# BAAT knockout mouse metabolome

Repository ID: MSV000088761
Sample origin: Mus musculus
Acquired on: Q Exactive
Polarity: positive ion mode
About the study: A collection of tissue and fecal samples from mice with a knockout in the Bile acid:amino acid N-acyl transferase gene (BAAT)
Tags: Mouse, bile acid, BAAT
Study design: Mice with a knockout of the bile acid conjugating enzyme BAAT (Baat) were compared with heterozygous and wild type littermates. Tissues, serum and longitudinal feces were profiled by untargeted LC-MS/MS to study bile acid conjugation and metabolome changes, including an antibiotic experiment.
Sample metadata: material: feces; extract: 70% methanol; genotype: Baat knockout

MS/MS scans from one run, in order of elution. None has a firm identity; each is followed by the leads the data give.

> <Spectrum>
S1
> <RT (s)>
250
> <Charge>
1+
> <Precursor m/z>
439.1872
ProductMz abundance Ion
439.186 100 precursor
422.159 56 C24H24NO6+ (loss of NH3)
72.081 55 C4H10N+
323.092 52 C19H15O5+
70.065 48 C4H8N+
201.053 44
256.061 24 C14H10NO4+
137.060 23 C8H9O2+
291.065 18 C18H11O4+
263.070 17 C17H11O3+
213.123 16 C10H17N2O3+
86.096 12 C5H12N+
265.085 12 C17H13O3+
84.081 11 C5H10N+
110.071 11
235.075 8 C16H11O2+
298.108 7 C17H16NO4+
116.070 7 C5H10NO2+
296.193 6
172.825 6
227.139 6 C11H19N2O3+
151.038 6 C8H7O3+
183.112 6 C9H15N2O2+
55.055 5 C4H7+
202.149 5
218.179 5
69.966 5
79.055 5 C6H7+
117.003 5
117.096 4
END
Ion C24H27N2O6+, likely [M+H]+ of C24H26N2O6; structure open. A better scan would help confirm this.

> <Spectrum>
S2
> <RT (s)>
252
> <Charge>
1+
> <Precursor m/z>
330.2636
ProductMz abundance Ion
330.263 100 precursor
294.243 29 C18H32NO2+ (loss of 2 H2O)
312.252 14 C18H34NO3+ (loss of H2O)
86.096 10 C5H12N+
95.086 5 C7H11+
149.132 5 C11H17+
67.054 5 C5H7+
81.070 4 C6H9+
86.060 4 C4H8NO+
93.070 4 C7H9+
69.070 4 C5H9+
70.065 4 C4H8N+
55.054 4 C4H7+
107.086 3 C8H11+
276.231 3 C18H30NO+ (loss of 3 H2O)
268.228 3
72.081 3 C4H10N+
109.101 3 C8H13+
133.101 3 C10H13+
138.127 2 C9H16N+
184.133 2 C10H18NO2+
156.138 2 C9H18NO+
250.216 2 C16H28NO+ (loss of C2H8O3)
84.081 2 C5H10N+
79.054 2 C6H7+
105.070 2 C8H9+
188.068 2
182.153 2 C11H20NO+
91.054 2 C7H7+
121.101 2 C9H13+
83.085 2 C6H11+
71.049 2 C4H7O+
82.065 1 C5H8N+
END
Composition C18H36NO4+; not identified further. A better scan would help confirm this.

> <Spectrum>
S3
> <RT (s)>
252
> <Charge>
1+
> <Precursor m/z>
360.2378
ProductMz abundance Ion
60.045 100 C2H6NO+
360.237 100 precursor
170.060 31 C11H8NO+
174.112 25 C8H16NO3+
97.065 25 C6H9O+
70.065 19 C4H8N+
86.096 19 C5H12N+
156.102 18 C8H14NO2+
113.059 17 C6H9O2+
307.190 17 C18H27O4+ (loss of 2 H2O + NH3)
69.070 16 C5H9+
81.033 16 C5H5O+
153.091 14 C9H13O2+
67.054 13 C5H7+
325.200 13 C18H29O5+ (loss of H2O + NH3)
211.132 12 C12H19O3+
115.075 12 C6H11O2+
79.054 11 C6H7+
342.225 10
72.081 9 C4H10N+
95.085 9 C7H11+
82.065 8 C5H8N+
133.101 8 C10H13+
173.117 8 C9H17O3+
57.034 7 C3H5O+
201.123 7
71.049 7 C4H7O+
131.085 7 C10H11+
81.070 7 C6H9+
95.049 7 C6H7O+
109.101 7 C8H13+
107.050 7 C7H7O+
96.044 6 C5H6NO+
100.076 6 C5H10NO+
101.952 6
END
Best ion formula, uncertain: C18H34NO6+.

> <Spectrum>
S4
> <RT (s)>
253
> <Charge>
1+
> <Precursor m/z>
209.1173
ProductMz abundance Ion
131.085 100 C10H11+ (loss of C2H6O3)
209.117 84 precursor
149.096 77 C10H13O+ (loss of C2H4O2)
107.085 61 C8H11+
93.070 52 C7H9+
191.106 50 C12H15O2+ (loss of H2O)
145.101 47 C11H13+ (loss of CH2O2 + H2O)
163.112 42 C11H15O+ (loss of CH2O2)
79.054 41 C6H7+
121.101 35 C9H13+ (loss of C3H4O3)
121.065 30 C8H9O+ (loss of C4H8O2)
105.070 30 C8H9+
71.049 24 C4H7O+
69.070 21 C5H9+
81.070 20 C6H9+
91.064 17
153.054 15 C8H9O3+ (loss of C4H8)
95.049 15 C6H7O+
107.049 14 C7H7O+
117.070 11 C9H9+ (loss of C3H8O3)
67.054 10 C5H7+
83.049 9 C5H7O+
95.085 9 C7H11+
97.065 9 C6H9O+
55.018 9 C3H3O+
135.117 9 C10H15+ (loss of C2H2O3)
173.096 9 C12H13O+ (loss of 2 H2O)
119.086 8 C9H11+ (loss of C3H6O3)
147.080 8 C10H11O+ (loss of C2H6O2)
125.059 8 C7H9O2+ (loss of C5H8O)
109.065 8 C7H9O+
55.055 7 C4H7+
135.080 7 C9H11O+ (loss of C3H6O2)
167.107 6 C10H15O2+ (loss of C2H2O)
70.065 6
85.065 6 C5H9O+
END
[M+H-H2O]+ of C12H18O4; a weak lead is 12-hydroxyjasmonic acid, O=C(O)CC1CCC(=O)C1CC=CCCO or something close to it.
Possible structures for C12H18O4 [M+H-H2O]+ (probability): 12-hydroxyjasmonic acid, O=C(O)CC1CCC(=O)C1CC=CCCO: 0.23 | 4'-hydroxyjasmonic acid, CC(O)C=CCC1C(=O)CCC1CC(=O)O: 0.06 | something else: 0.71

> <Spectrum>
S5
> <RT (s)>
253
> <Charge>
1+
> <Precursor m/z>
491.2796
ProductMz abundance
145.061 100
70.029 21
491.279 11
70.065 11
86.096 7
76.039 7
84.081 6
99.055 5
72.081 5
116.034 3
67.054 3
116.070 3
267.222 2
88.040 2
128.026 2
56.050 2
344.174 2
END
Fragments with one fitting formula: 145.061 C5H9N2O3+, 99.055 C4H7N2O+, 86.096 C5H12N+, 84.081 C5H10N+, 76.039 C2H6NO2+, 70.065 C4H8N+, 70.029 C3H4NO+.

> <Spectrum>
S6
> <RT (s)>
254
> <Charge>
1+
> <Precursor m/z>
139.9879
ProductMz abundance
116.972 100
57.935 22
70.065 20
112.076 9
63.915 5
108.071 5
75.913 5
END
Likely inorganic or metal-containing ion. A better scan would help confirm this.

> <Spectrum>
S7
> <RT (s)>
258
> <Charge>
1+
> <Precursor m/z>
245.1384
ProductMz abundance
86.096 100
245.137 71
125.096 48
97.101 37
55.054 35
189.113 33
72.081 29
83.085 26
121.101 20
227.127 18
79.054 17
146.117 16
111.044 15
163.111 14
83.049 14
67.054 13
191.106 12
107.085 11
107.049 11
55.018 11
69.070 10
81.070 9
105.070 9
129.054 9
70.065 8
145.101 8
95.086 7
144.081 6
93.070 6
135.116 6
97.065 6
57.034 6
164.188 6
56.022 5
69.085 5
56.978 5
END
Mass differences fit H2O to 227.127, 3 H2O to 191.106, C6H10O5 to 83.085. Fragments with one fitting formula: 144.081 C10H10N+, 135.116 C10H15+, 125.096 C8H13O+, 121.101 C9H13+, 111.044 C6H7O2+, 107.085 C8H11+, 97.101 C7H13+, 97.065 C6H9O+, 95.086 C7H11+, 93.070 C7H9+, 86.096 C5H12N+, 83.085 C6H11+, 83.049 C5H7O+, 81.070 C6H9+, 79.054 C6H7+, 72.081 C4H10N+, 70.065 C4H8N+, 69.070 C5H9+, 67.054 C5H7+, 57.034 C3H5O+, 55.054 C4H7+, 55.018 C3H3O+. Possible markers: 86.096 (leucine or isoleucine immonium).

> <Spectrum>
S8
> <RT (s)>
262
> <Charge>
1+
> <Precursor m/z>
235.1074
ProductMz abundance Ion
235.108 100 precursor
217.097 62 C12H13N2O2+ (loss of H2O)
191.081 60 C10H11N2O2+ (loss of C2H4O)
147.092 28 C9H11N2+ (loss of C3H4O3)
173.071 14 C10H9N2O+ (loss of C2H6O2)
145.076 8 C9H9N2+ (loss of C3H6O3)
189.103 8 C11H13N2O+ (loss of CH2O2)
161.107 7 C10H13N2+ (loss of C2H2O3)
118.065 7 C8H8N+
93.070 6 C7H9+
107.085 5 C8H11+
95.086 4 C7H11+
147.081 4 C10H11O+ (loss of C2H4N2O2)
105.070 4 C8H9+
91.054 4 C7H7+
119.085 4 C9H11+
79.054 3 C6H7+
217.120 3
133.101 3 C10H13+
86.096 3
55.054 3 C4H7+
143.085 2
55.080 2
END
[M+H]+ of C12H14N2O3; best candidate, uncertain: 4-(2-hydroxyethyl)-6,7-dimethyl-1H-quinoxaline-2,3-dione, Cc1cc2[nH]c(=O)c(=O)n(CCO)c2cc1C.
Possible structures for C12H14N2O3 [M+H]+ (probability): 4-(2-hydroxyethyl)-6,7-dimethyl-1H-quinoxaline-2,3-dione, Cc1cc2[nH]c(=O)c(=O)n(CCO)c2cc1C: 0.57 | something else: 0.43

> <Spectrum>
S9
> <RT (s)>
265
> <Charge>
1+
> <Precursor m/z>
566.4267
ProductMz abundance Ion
566.427 100 precursor
114.091 88 C6H12NO+
209.164 36 C12H21N2O+
96.081 32 C6H10N+
322.249 19 C18H32N3O2+
548.415 15 C30H54N5O4+ (loss of H2O)
113.107 13 C6H13N2+
69.070 13 C5H9+
86.096 11 C5H12N+
228.160 11 C12H22NO3+
227.176 10 C12H23N2O2+
72.081 9 C4H10N+
70.065 8 C4H8N+
79.054 8 C6H7+
84.080 8 C5H10N+
100.112 7 C6H14N+
132.104 7
110.071 7 C5H8N3+
435.334 7
67.059 6
120.080 6 C8H10N+
55.055 6 C4H7+
END
Best ion formula, uncertain: C30H56N5O5+.
Possible structures for C30H55N5O5 [M+H]+ (probability): O=C1CCCCCNC(=O)CCCCCNC(=O)CCCCCNC(=O)CCCCCNC(=O)CCCCCN1: 0.48 | something else: 0.52

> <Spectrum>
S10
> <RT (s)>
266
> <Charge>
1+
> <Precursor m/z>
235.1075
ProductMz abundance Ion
235.108 100 precursor
191.082 56 C10H11N2O2+ (loss of C2H4O)
217.097 51 C12H13N2O2+ (loss of H2O)
147.092 25 C9H11N2+ (loss of C3H4O3)
189.102 11 C11H13N2O+ (loss of CH2O2)
173.071 10 C10H9N2O+ (loss of C2H6O2)
161.107 10 C10H13N2+ (loss of C2H2O3)
145.076 8 C9H9N2+ (loss of C3H6O3)
119.086 7 C9H11+
79.054 7 C6H7+
91.061 6
95.085 6 C7H11+
105.069 5 C8H9+
91.054 5 C7H7+
107.086 5 C8H11+
67.054 5 C5H7+
55.054 5 C4H7+
107.049 5 C7H7O+
81.070 4 C6H9+
118.064 4 C8H8N+
95.049 4 C6H7O+
52.004 3
63.016 3
61.010 3
END
[M+H]+ of C12H14N2O3; best candidate, uncertain: 4-(2-hydroxyethyl)-6,7-dimethyl-1H-quinoxaline-2,3-dione, Cc1cc2[nH]c(=O)c(=O)n(CCO)c2cc1C.
Possible structures for C12H14N2O3 [M+H]+ (probability): 4-(2-hydroxyethyl)-6,7-dimethyl-1H-quinoxaline-2,3-dione, Cc1cc2[nH]c(=O)c(=O)n(CCO)c2cc1C: 0.56 | something else: 0.44

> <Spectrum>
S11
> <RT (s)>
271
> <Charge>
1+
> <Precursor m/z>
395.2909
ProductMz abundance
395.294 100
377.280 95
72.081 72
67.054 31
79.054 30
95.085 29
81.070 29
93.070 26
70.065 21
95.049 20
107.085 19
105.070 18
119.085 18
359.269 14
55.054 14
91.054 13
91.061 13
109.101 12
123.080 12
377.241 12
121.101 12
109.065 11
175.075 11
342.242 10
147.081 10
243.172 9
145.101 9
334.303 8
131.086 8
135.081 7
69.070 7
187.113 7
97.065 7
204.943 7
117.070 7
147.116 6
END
Tentative formulas, best first: C22H39N2O4+ (score 0.85, explains 93%). If right, neutral C22H38N2O4, [M+H]+. If C22H39N2O4+: peaks explained: 377.280 C22H37N2O3+, 359.269 C22H35N2O2+, 342.242 C22H32NO2+, 175.075 C11H11O2+, 147.116 C11H15+, 147.081 C10H11O+, 145.101 C11H13+, 131.086 C10H11+, 123.080 C8H11O+, 121.101 C9H13+, 119.085 C9H11+, 117.070 C9H9+, 109.101 C8H13+, 109.065 C7H9O+, 107.085 C8H11+, 105.070 C8H9+, 97.065 C6H9O+, 95.085 C7H11+, 95.049 C6H7O+, 93.070 C7H9+, 91.054 C7H7+, 81.070 C6H9+, 79.054 C6H7+, 72.081 C4H10N+, 70.065 C4H8N+, 69.070 C5H9+, 67.054 C5H7+, 55.054 C4H7+. Mass differences fit H2O to 377.280.

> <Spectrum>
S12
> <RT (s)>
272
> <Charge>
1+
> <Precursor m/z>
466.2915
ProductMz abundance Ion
110.071 100 C5H8N3+
466.290 90 precursor
156.077 41 C6H10N3O2+
95.060 12 C5H7N2+
83.060 9 C4H7N2+
67.054 8 C5H7+
79.054 8 C6H7+
81.070 7 C6H9+
84.081 6 C5H10N+
70.065 6 C4H8N+
420.282 5
55.055 5 C4H7+
289.314 5
81.034 4 C5H5O+
93.044 4 C5H5N2+
91.054 4
68.050 4
72.081 3
56.927 3
END
Best ion formula, uncertain: C24H40N3O6+.

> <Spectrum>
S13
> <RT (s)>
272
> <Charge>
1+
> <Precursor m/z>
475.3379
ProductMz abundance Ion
84.081 100 C5H10N+
293.211 43
311.221 33 C18H31O4+
130.086 31 C6H12NO2+
70.065 17 C4H8N+
128.070 15 C6H10NO2+
271.202 14 C14H27N2O3+
86.096 13 C5H12N+
147.113 12 C6H15N2O2+
82.065 10 C5H8N+
343.221 9
189.124 8 C8H17N2O3+
128.107 7 C7H14NO+
81.070 7 C6H9+
457.325 7
475.340 7 precursor
55.054 6 C4H7+
120.080 6 C8H10N+
126.091 5 C7H12NO+
95.049 5 C6H7O+
133.101 5 C10H13+
67.054 5 C5H7+
211.132 5 C12H19O3+
95.085 5 C7H11+
119.086 5 C9H11+
109.101 5 C8H13+
72.081 5 C4H10N+
275.200 4
155.106 4
173.118 4
109.065 4
121.101 4
116.071 4
352.975 3
151.112 3
259.203 3
END
Best ion formula, uncertain: C24H47N2O7+.

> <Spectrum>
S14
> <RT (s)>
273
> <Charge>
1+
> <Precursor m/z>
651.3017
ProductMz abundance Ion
619.275 100 C33H39N4O8+ (loss of CH4O)
337.118 71 C19H17N2O4+
279.112 68 C17H15N2O2+
510.223 56 C27H32N3O7+
478.196 53 C26H28N3O6+
309.123 51 C18H17N2O3+
166.086 47 C9H12NO2+
339.133 43 C19H19N2O4+
297.123 35 C17H17N2O3+
369.144 26 C20H21N2O5+
338.126 26 C19H18N2O4+•
265.133 25 C17H17N2O+
140.070 24 C7H10NO2+
371.160 22 C20H23N2O5+
651.299 21 precursor
310.131 18 C18H18N2O3+•
263.117 17 C17H15N2O+
385.138 17 C20H21N2O6+
136.076 14 C8H10NO+
251.117 12 C16H15N2O+
164.070 12 C9H10NO2+
122.060 11 C7H8NO+
239.117 11 C15H15N2O+
176.070 11 C10H10NO2+
174.055 11 C10H8NO2+
124.076 9 C7H10NO+
313.118 8 C17H17N2O4+
204.065 8 C11H10NO3+
601.262 7
293.127 7 C18H17N2O2+
298.129 7 C14H20NO6+
237.102 7 C15H13N2O+
319.107 7 C19H15N2O3+
261.124 6
291.113 6 C18H15N2O2+
238.109 6
END
Ion C34H43N4O9+, likely [M+H]+ of C34H42N4O9; structure open. Likely class: Tetrapyrroles and derivatives.
Possible structures for C34H42N4O9 [M+H]+ (probability): COC(=O)C1C(=O)c2c([nH]c(CC3NC(=O)C(C)=C3CCO)c2C)C1c1[nH]c(CC2NC(=O)C(CCO)=C2C)c(C)c1CCC(=O)O (in silico): 0.06 | COC(=O)C1C(=O)c2c([nH]c(Cc3[nH]c(C=O)c(C)c3CCO)c2C)C1c1[nH]c(CC2NC(=O)C(CO)C2C)c(C)c1CCC(=O)O (in silico): 0.04 | something else: 0.90

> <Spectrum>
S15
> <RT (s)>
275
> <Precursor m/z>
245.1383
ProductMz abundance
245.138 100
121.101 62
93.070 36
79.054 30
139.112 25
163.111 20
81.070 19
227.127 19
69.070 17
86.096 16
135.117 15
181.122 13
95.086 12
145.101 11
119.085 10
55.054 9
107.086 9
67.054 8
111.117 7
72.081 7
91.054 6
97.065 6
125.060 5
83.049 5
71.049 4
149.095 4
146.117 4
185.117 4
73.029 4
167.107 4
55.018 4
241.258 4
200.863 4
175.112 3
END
Mass differences fit H2O to 227.127, CH2O2 + H2O to 181.122. Fragments with one fitting formula: 139.112 C9H15O+, 135.117 C10H15+, 125.060 C7H9O2+, 121.101 C9H13+, 111.117 C8H15+, 107.086 C8H11+, 97.065 C6H9O+, 95.086 C7H11+, 93.070 C7H9+, 86.096 C5H12N+, 83.049 C5H7O+, 81.070 C6H9+, 79.054 C6H7+, 73.029 C3H5O2+, 72.081 C4H10N+, 71.049 C4H7O+, 69.070 C5H9+, 67.054 C5H7+, 55.054 C4H7+, 55.018 C3H3O+. Possible markers: 86.096 (leucine or isoleucine immonium).

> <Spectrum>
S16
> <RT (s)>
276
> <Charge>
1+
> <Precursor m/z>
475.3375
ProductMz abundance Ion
84.081 100 C5H10N+
475.341 44 precursor
130.086 34 C6H12NO2+
293.210 26
311.223 20 C18H31O4+
147.113 18 C6H15N2O2+
70.065 17 C4H8N+
189.123 14 C8H17N2O3+
271.201 12 C14H27N2O3+
343.223 11 C17H31N2O5+
126.091 11 C7H12NO+
86.096 11 C5H12N+
67.054 9 C5H7+
128.071 8 C6H10NO2+
457.328 7 C24H45N2O6+ (loss of H2O)
95.049 7 C6H7O+
173.117 6 C9H17O3+
82.065 6 C5H8N+
91.061 6
93.070 5 C7H9+
151.111 5 C10H15O+
149.096 5 C10H13O+
109.101 5 C8H13+
139.112 5 C9H15O+
315.124 5
83.085 4 C6H11+
89.939 4
58.065 3
54.082 3
END
Best ion formula, uncertain: C24H47N2O7+.
